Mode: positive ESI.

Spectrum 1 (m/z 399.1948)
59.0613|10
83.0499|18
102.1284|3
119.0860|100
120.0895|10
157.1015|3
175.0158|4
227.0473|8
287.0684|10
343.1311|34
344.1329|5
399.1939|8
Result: Fragments with one fitting formula: 119.0860 C9H11+, 59.0613 C2H7N2+. RT 2.5 min.

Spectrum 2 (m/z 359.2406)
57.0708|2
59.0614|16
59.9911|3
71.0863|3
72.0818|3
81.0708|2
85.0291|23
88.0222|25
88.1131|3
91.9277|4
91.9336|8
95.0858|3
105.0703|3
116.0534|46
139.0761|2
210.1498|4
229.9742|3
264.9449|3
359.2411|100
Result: The ion is C17H36NaO6+. This ion alone may not settle the call. RT 2.4 min.

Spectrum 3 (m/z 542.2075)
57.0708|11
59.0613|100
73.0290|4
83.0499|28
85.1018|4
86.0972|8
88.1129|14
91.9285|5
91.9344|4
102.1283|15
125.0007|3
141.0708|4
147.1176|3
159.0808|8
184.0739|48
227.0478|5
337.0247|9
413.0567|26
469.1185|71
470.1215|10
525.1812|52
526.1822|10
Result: Tentative composition C25H38NO8P2+. RT 2.4 min.
Peak formulas, by exact mass: 525.1812 C25H35O8P2+ loss of NH3; 469.1185 C21H27O8P2+ loss of C4H11N; 413.0567 C17H19O8P2+ loss of C8H19N; 337.0247 C11H15O8P2+; 227.0478 C10H12O4P+; 159.0808 C11H11O+; 141.0708 C11H9+; 83.0499 C5H7O+; 57.0708 C4H9+

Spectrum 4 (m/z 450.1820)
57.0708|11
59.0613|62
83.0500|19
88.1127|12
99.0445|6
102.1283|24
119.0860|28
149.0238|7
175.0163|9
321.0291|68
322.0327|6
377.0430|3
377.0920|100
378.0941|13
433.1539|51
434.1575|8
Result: Tentative formulas, best first: C28H24N3O3+ (score 0.78, explains 77%); C20H28N5O5S+ (score 0.09, explains 83%). The first would be C28H23N3O3 as [M+H]+. Under C28H24N3O3+: main product ions: 433.1539 C28H21N2O3+, 377.0920 C24H13N2O3+, 149.0238 C8H5O3+, 119.0860 C9H11+, 99.0445 C5H7O2+, 83.0500 C5H7O+, 59.0613 C2H7N2+, 57.0708 C4H9+. RT 2.6 min.

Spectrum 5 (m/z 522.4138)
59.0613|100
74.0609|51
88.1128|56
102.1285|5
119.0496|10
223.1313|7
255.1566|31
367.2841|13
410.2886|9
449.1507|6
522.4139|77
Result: Fragments with one fitting formula: 88.1128 C5H14N+, 74.0609 C3H8NO+, 59.0613 C2H7N2+. RT 2.4 min.

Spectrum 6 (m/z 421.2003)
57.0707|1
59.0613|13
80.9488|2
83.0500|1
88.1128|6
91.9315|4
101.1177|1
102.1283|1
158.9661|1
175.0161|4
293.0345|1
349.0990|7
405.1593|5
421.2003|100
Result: Fragments with one fitting formula: 102.1283 C6H16N+, 88.1128 C5H14N+, 83.0500 C5H7O+, 59.0613 C2H7N2+, 57.0707 C4H9+. RT 2.5 min.

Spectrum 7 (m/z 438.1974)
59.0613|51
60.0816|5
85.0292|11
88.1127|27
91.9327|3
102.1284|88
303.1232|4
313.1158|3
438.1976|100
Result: Tentative composition C18H32NO11+. The call may need more than this one scan. RT 2.4 min.
Peak formulas, by exact mass: 438.1976 C18H32NO11+ precursor; 303.1232 C17H19O5+ loss of CH13NO6; 102.1284 C6H16N+; 88.1127 C5H14N+; 85.0292 C4H5O2+; 60.0816 C3H10N+

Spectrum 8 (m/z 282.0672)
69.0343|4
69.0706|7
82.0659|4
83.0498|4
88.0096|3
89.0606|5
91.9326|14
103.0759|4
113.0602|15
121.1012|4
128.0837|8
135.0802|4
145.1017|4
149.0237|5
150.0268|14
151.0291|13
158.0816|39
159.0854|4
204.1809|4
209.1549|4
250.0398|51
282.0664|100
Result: Mass differences fit C5H8O4 to 150.0268. Fragments with one fitting formula: 82.0659 C5H8N+, 69.0706 C5H9+, 69.0343 C4H5O+. RT 2.5 min.

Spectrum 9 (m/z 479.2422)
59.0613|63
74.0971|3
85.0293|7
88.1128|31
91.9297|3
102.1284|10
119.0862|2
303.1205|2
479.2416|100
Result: Fragments with one fitting formula: 102.1284 C6H16N+, 88.1128 C5H14N+, 85.0293 C4H5O2+, 59.0613 C2H7N2+. RT 2.5 min.

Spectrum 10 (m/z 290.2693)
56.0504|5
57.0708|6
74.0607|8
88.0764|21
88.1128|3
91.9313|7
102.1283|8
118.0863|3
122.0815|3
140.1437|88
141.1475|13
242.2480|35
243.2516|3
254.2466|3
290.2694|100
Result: Tentative composition C16H36NO3+. RT 2.4 min.
Ranked candidates for C16H36NO3 [M]+: dodecyl-hydroxy-bis(2-hydroxyethyl)azanium, CCCCCCCCCCCC[N+](O)(CCO)CCO 0.47; CCCCCCCCCCCC[N+](CO)(CO)CCO (in silico) 0.05; other 0.48
Peak formulas, by exact mass: 290.2694 C16H36NO3+ precursor; 242.2480 C15H32NO+ loss of CH4O2; 140.1437 C9H18N+ loss of C7H18O3; 102.1283 C6H16N+ loss of C10H20O3; 88.0764 C4H10NO+; 74.0607 C3H8NO+; 57.0708 C4H9+; 56.0504 C3H6N+

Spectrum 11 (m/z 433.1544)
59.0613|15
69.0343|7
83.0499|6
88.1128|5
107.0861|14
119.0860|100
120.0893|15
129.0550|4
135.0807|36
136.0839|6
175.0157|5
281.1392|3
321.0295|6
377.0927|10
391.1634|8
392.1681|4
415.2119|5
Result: Tentative formulas, best first: C20H25N4O5S+ (score 0.21, explains 83%); C28H21N2O3+ (score 0.08, explains 80%). Fragments with one fitting formula: 119.0860 C9H11+, 107.0861 C8H11+, 88.1128 C5H14N+, 59.0613 C2H7N2+. RT 2.4 min.

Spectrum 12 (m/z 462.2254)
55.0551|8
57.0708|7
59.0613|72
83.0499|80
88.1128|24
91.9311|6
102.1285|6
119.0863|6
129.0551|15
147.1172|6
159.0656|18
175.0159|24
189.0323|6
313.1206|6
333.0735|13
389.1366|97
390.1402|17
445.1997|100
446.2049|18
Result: Tentative formulas, best first: C23H32N3O7+ (score 0.32, explains 91%); C24H28N7O3+ (score 0.09, explains 86%). Mass differences fit NH3 to 445.1997. Fragments with one fitting formula: 147.1172 C11H15+, 119.0863 C9H11+, 102.1285 C6H16N+, 88.1128 C5H14N+, 59.0613 C2H7N2+, 57.0708 C4H9+, 55.0551 C4H7+. RT 2.4 min.

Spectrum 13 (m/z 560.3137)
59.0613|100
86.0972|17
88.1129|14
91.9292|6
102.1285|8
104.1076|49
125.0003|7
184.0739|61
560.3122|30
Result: Fragments with one fitting formula: 104.1076 C5H14NO+, 102.1285 C6H16N+, 88.1129 C5H14N+, 86.0972 C5H12N+, 59.0613 C2H7N2+. RT 2.6 min.

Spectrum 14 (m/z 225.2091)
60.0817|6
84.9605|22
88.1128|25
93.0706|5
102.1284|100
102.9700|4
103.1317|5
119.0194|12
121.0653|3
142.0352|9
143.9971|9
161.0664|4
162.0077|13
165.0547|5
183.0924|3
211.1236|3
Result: Fragments with one fitting formula: 102.1284 C6H16N+, 88.1128 C5H14N+, 60.0817 C3H10N+. RT 2.4 min.

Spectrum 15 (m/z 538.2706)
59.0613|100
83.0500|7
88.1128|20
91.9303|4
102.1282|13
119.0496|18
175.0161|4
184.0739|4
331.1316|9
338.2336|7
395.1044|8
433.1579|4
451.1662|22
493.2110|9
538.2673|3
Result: Fragments with one fitting formula: 102.1282 C6H16N+, 88.1128 C5H14N+, 59.0613 C2H7N2+. RT 2.4 min.

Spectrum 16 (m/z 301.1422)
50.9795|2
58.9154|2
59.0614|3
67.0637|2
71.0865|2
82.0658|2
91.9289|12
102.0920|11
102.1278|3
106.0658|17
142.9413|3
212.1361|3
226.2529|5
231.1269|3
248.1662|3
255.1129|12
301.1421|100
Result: Fragments with one fitting formula: 106.0658 C7H8N+, 102.1278 C6H16N+, 82.0658 C5H8N+, 71.0865 C5H11+, 59.0614 C2H7N2+. RT 2.6 min.

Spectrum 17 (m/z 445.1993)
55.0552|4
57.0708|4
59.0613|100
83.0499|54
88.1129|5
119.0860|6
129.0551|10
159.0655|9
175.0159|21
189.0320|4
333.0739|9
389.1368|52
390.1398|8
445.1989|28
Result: Tentative formulas, best first: C19H30N6NaO3S+ (score 0.24, explains 95%). Mass differences fit C4H8 to 389.1368. Fragments with one fitting formula: 119.0860 C9H11+, 59.0613 C2H7N2+. RT 2.4 min.

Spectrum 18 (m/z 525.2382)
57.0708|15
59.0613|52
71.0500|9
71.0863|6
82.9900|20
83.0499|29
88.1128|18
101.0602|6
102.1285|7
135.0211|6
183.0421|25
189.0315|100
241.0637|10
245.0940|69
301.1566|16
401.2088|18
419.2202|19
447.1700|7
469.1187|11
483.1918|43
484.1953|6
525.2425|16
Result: Mass differences fit C3H6 to 483.1918. Fragments with one fitting formula: 102.1285 C6H16N+, 88.1128 C5H14N+, 71.0863 C5H11+, 71.0500 C4H7O+, 59.0613 C2H7N2+, 57.0708 C4H9+. RT 2.4 min.

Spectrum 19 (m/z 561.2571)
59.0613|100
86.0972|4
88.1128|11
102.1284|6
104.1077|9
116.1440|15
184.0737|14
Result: Fragments with one fitting formula: 116.1440 C7H18N+, 104.1077 C5H14NO+, 102.1284 C6H16N+, 88.1128 C5H14N+, 59.0613 C2H7N2+. RT 2.4 min.

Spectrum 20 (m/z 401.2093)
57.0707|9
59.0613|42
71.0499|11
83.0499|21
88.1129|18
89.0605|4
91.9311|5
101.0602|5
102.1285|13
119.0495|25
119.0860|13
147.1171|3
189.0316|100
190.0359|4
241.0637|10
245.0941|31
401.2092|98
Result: Tentative composition C20H34O6P+. RT 2.4 min.
Peak formulas, by exact mass: 401.2092 C20H34O6P+ precursor; 245.0941 C11H18O4P+ loss of C9H16O2; 241.0637 C11H14O4P+ loss of C9H20O2; 189.0316 C7H10O4P+; 119.0860 C9H11+; 119.0495 C8H7O+; 101.0602 C5H9O2+; 83.0499 C5H7O+; 71.0499 C4H7O+; 57.0707 C4H9+

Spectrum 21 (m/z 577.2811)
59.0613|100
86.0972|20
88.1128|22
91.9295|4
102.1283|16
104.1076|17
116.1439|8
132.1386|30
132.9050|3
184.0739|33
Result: Fragments with one fitting formula: 132.1386 C7H18NO+, 116.1439 C7H18N+, 104.1076 C5H14NO+, 102.1283 C6H16N+, 88.1128 C5H14N+, 86.0972 C5H12N+, 59.0613 C2H7N2+. RT 2.4 min.

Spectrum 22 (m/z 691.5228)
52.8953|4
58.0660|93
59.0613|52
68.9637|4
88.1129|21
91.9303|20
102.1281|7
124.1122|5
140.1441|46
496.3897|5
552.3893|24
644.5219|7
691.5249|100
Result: Fragments with one fitting formula: 140.1441 C9H18N+, 124.1122 C8H14N+, 102.1281 C6H16N+, 88.1129 C5H14N+, 59.0613 C2H7N2+, 58.0660 C3H8N+. RT 2.4 min.

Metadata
Organism or sample type: Homo sapiens
MS platform: Q-Exactive
Preparation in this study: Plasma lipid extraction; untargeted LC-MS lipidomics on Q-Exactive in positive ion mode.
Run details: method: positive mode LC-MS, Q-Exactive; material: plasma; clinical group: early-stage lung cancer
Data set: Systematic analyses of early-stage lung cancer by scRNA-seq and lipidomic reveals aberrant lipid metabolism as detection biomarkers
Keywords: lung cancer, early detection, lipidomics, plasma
